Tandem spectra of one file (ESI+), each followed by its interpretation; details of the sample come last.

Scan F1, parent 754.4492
360.1921 ... 10000, 296.1971 ... 3433 "C15H26N3O3+", 263.1393 ... 2539 "C14H19N2O3+", 197.1285 ... 1729 "C10H17N2O2+", 361.1953 ... 1024, 367.2707 ... 735, 395.2657 ... 672, 169.1337 ... 669 "C9H17N2O+", 393.2502 ... 322, 492.3186 ... 321
ID: Likely formula C39H59N7O8 ([M+H]+, ion C39H60N7O8+). Confidence 0.88. Elutes at 3.7 min.
Possible structures for C39H59N7O8 [M+H]+ (probability): CC(C)C(N)C(=O)N1CCCC1C(=O)NC(C(=O)NC(C(=O)N1CCCC1C(=O)N1CCCC1C(=O)NC(Cc1ccccc1)C(=O)O)C(C)C)C(C)C (in silico) (0.12) | other (0.88)

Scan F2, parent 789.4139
573.3036 ... 10000, 286.1399 ... 8096 "C12H20N3O5+", 141.1022 ... 7544 "C7H13N2O+", 120.0808 ... 6899, 169.0972 ... 6157 "C8H13N2O2+", 488.2144 ... 6040, 431.1923 ... 5962, 360.1552 ... 5391 "C18H22N3O5+", 601.2984 ... 5210 "C29H41N6O8+", 502.2671 ... 4656 "C25H36N5O6+"
ID: Best ion formula, uncertain: C37H57N8O11+. Confidence 0.65. Elutes at 3.6 min.

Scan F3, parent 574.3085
115.0866 ... 10000 "C5H11N2O+", 396.2131 ... 4480 "C19H30N3O6+", 175.1078 ... 3486 "C7H15N2O3+", 341.1708 ... 3313 "C16H25N2O6+", 323.1603 ... 3303 "C16H23N2O5+", 216.1344 ... 3264 "C9H18N3O3+", 378.2024 ... 3223 "C19H28N3O5+", 157.0973 ... 2986 "C7H13N2O2+", 179.0452 ... 2666 "C8H7N2O3+", 198.1237 ... 2445 "C9H16N3O2+"
ID: Likely formula C25H43N5O10 ([M+H]+, ion C25H44N5O10+). Confidence 0.87. Elutes at 3.7 min.

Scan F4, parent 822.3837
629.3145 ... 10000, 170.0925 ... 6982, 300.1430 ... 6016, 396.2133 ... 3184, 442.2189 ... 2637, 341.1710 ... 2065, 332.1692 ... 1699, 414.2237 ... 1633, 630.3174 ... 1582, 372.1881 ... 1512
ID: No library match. No confident formula. Low-mass fragments fit 170.0925 C7H12N3O2+. Elutes at 3.7 min.

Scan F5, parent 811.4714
360.1920 ... 10000, 263.1392 ... 2654 "C14H19N2O3+", 353.2186 ... 1969, 325.2236 ... 1348, 424.2921 ... 1316, 361.1954 ... 1098, 452.2870 ... 933, 254.1502 ... 816 "C12H20N3O3+", 407.2656 ... 743, 169.1337 ... 638 "C9H17N2O+"
ID: Best ion formula, uncertain: C41H63N8O9+. Confidence 0.76. Elutes at 3.7 min.

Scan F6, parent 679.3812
679.3797 ... 10000 "precursor", 532.3110 ... 1943 "C25H43N5NaO6+", 533.3138 ... 294, 133.0860 ... 211, 129.1022 ... 157, 382.1749 ... 116, 116.0707 ... 104 "C5H10NO2+", 435.2583 ... 104 "C20H36N4NaO5+", 120.0807 ... 92, 136.0759 ... 82 "C8H10NO+"
ID: Likely formula C34H52N6O7 ([M+Na]+, ion C34H52N6NaO7+). Confidence 0.85. Elutes at 3.5 min.
Possible structures for C34H52N6O7 [M+Na]+ (probability): CC(C)C(N)C(=O)NC(C(=O)NC(C(=O)N1CCCC1C(=O)N1CCCC1C(=O)NC(Cc1ccccc1)C(=O)O)C(C)C)C(C)C (0.17) | other (0.83)

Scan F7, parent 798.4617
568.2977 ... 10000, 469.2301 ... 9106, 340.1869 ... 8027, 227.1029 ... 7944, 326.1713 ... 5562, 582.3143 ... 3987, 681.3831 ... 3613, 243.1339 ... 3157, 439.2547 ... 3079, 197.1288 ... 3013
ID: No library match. No confident formula. Elutes at 3.6 min.

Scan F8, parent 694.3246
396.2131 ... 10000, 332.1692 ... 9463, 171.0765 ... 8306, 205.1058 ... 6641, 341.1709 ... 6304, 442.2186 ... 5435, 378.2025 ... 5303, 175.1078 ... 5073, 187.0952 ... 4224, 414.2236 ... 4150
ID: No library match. No confident formula. Low-mass fragments fit 171.0765 C7H11N2O3+. Elutes at 3.7 min.

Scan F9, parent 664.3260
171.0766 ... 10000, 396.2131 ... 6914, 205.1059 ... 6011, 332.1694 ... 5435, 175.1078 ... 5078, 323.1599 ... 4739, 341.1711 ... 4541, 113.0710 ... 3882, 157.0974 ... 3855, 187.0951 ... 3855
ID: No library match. No confident formula. Low-mass fragments fit 171.0766 C7H11N2O3+, 157.0974 C7H13N2O2+, 113.0710 C5H9N2O+. Elutes at 3.7 min.

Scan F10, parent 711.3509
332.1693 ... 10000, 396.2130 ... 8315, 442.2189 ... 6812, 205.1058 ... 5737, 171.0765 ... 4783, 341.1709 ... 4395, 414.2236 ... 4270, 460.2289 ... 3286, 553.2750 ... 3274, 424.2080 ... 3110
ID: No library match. No confident formula. Low-mass fragments fit 171.0765 C7H11N2O3+. Elutes at 3.7 min.

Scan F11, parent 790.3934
172.1082 ... 10000 "C7H14N3O2+", 332.1694 ... 4385, 629.3150 ... 3489, 170.0926 ... 3130 "C7H12N3O2+", 115.0867 ... 2769 "C5H11N2O+", 396.2133 ... 1993, 442.2189 ... 1917 "C21H28N7O4+", 267.1454 ... 1729 "C12H19N4O3+", 301.1745 ... 1357 "C12H23N5O4+•", 460.2297 ... 1032 "C21H30N7O5+"
ID: Best ion formula, uncertain: C44H52N7O7+. This ion alone may not settle the call. Confidence 0.59. Elutes at 3.7 min.

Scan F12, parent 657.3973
360.1920 ... 10000 "C19H26N3O4+", 361.1951 ... 3618, 263.1392 ... 3613 "C14H19N2O3+", 199.1441 ... 889 "C10H19N2O2+", 264.1427 ... 822, 197.1285 ... 507 "C10H17N2O2+", 195.1129 ... 367, 171.1493 ... 352, 362.1978 ... 317
ID: Likely CC(C)C(N)C(=O)NC(C(=O)NC(C(=O)N1CCCC1C(=O)N1CCCC1C(=O)NC(Cc1ccccc1)C(=O)O)C(C)C)C(C)C or a close isomer (C34H52N6O7, [M+H]+). Class: Polypeptides. Confidence 0.72. Elutes at 3.5 min.
Possible structures for C34H52N6O7 [M+H]+ (probability): CC(C)C(N)C(=O)NC(C(=O)NC(C(=O)N1CCCC1C(=O)N1CCCC1C(=O)NC(Cc1ccccc1)C(=O)O)C(C)C)C(C)C (0.72) | other (0.28)

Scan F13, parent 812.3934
398.1673 ... 10000, 511.2516 ... 9048 "C22H35N6O8+", 302.1501 ... 7095 "C16H20N3O3+", 396.2241 ... 3633, 283.1403 ... 3115 "C12H19N4O4+", 261.1604 ... 2839 "C15H21N2O2+", 483.2557 ... 2451, 284.1250 ... 2313, 494.2252 ... 2069, 381.1411 ... 1815
ID: Likely formula C38H53N9O11 ([M+H]+, ion C38H54N9O11+). Confidence 0.75. Elutes at 3.5 min.

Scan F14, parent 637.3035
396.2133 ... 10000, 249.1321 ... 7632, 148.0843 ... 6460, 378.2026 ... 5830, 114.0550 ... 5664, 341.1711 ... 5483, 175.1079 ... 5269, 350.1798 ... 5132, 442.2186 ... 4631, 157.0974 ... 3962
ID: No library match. No confident formula. Low-mass fragments fit 157.0974 C7H13N2O2+, 114.0550 C5H8NO2+. Elutes at 3.7 min.

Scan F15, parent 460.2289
153.0660 ... 10000 "C7H9N2O2+", 103.0390 ... 7891 "C4H7O3+", 185.0923 ... 3174 "C8H13N2O3+", 133.0860 ... 2505 "C6H13O3+", 280.0931 ... 2417, 406.1974 ... 1802 "C20H28N3O6+ (loss of 3 H2O)", 298.1036 ... 1683 "C12H16N3O6+", 380.1819 ... 1427 "C18H26N3O6+ (loss of C2H8O3)", 279.1702 ... 1169 "C15H23N2O3+", 130.0499 ... 1055 "C5H8NO3+"
ID: Best ion formula, uncertain: C20H34N3O9+. This ion alone may not settle the call. Confidence 0.84. Elutes at 3.6 min.

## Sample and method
Sample origin: Paraburkholderia sp. GV068
Instrument: Q Exactive
Extract: methanol-water (1:1)
Medium: R2A
Method: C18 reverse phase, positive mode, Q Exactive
Strain: Paraburkholderia sp. GV068
Material: culture supernatant
Title: Populus trees 153 microbial isolates
